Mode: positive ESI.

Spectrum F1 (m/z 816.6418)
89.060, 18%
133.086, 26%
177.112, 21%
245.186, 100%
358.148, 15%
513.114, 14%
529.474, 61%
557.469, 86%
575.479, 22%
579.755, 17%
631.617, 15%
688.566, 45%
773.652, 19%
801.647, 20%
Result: The ion is C42H90NO13+. This scan alone may not settle the call. RT 6.7 min. Collision energy 35.

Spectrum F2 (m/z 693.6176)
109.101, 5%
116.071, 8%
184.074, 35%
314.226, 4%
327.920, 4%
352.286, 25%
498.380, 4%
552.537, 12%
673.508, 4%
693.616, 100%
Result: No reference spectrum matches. No confident formula. Fragments with one fitting formula: 116.071 C5H10NO2+, 109.101 C8H13+. RT 6.7 min. Collision energy 35.

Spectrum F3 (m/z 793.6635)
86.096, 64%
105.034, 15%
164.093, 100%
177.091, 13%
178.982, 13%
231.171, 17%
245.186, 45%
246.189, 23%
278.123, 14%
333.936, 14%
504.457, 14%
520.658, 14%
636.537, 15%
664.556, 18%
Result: Ion formula probably C45H86N5O6+. The selected precursor is its M+1 isotope peak. The spectrum may be mixed. RT 6.7 min. Collision energy 35.

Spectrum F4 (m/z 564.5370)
89.060, 7%
95.085, 4% "C7H11+"
97.101, 4% "C7H13+"
128.144, 3% "C8H18N+"
133.086, 5%
140.107, 7% "C8H14NO+"
142.159, 11% "C9H20N+"
158.118, 9% "C8H16NO2+"
223.064, 3%
268.301, 12% "C18H38N+"
408.385, 8% "C26H50NO2+"
444.457, 4% "C31H58N+"
546.526, 8% "C36H68NO2+"
564.537, 100% "C36H70NO3+ precursor"
Result: The ion is C36H70NO3+. This scan alone may not settle the call. RT 6.7 min. Collision energy 35.

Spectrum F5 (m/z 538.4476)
71.086, 12% "C5H11+"
89.060, 21%
121.029, 16% "C7H5O2+"
133.086, 18%
149.096, 14% "C10H13O+"
153.055, 16% "C8H9O3+"
163.039, 14% "C9H7O3+"
181.050, 90% "C9H9O4+"
191.107, 13% "C12H15O2+"
199.060, 38% "C9H11O5+"
213.076, 18% "C10H13O5+"
283.264, 15% "C18H35O2+"
433.332, 46%
465.359, 100% "C28H49O5+"
Result: Ion formula probably C32H60NO5+. The spectrum may be mixed. RT 6.7 min. Collision energy 35.

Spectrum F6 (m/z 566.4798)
76.039, 26% "C2H6NO2+"
89.060, 28%
98.961, 24%
133.086, 27%
193.123, 21% "C12H17O2+"
256.264, 21% "C16H34NO+"
261.148, 25% "C16H21O3+"
279.160, 34% "C16H23O4+"
311.296, 29% "C20H39O2+"
326.270, 100% "C19H36NO3+"
344.282, 38%
430.336, 23%
492.532, 22%
548.538, 25%
Result: Ion formula probably C34H64NO5+. RT 6.7 min. Collision energy 35.

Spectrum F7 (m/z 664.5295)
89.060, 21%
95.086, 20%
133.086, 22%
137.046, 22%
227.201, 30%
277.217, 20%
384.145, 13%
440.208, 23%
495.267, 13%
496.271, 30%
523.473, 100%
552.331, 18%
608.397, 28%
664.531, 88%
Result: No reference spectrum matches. No confident formula. Fragments with one fitting formula: 137.046 C5H5N4O+, 95.086 C7H11+, 89.060 C4H9O2+. The spectrum may be mixed. RT 6.7 min. Collision energy 35.

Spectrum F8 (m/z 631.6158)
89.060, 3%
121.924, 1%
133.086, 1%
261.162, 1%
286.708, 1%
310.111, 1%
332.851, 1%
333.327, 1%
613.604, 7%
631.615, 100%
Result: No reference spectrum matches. No confident formula. Mass differences fit H2O to 613.604. Fragments with one fitting formula: 89.060 C4H9O2+. RT 6.7 min. Collision energy 35.

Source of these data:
Organism or sample type: Homo sapiens
MS platform: Obitrap ID-X Tribrid
Material: tibial bone
Decomposition stage: Skeletonised
Time: 219 days post-mortem
Clinical group: deceased body donor
Method: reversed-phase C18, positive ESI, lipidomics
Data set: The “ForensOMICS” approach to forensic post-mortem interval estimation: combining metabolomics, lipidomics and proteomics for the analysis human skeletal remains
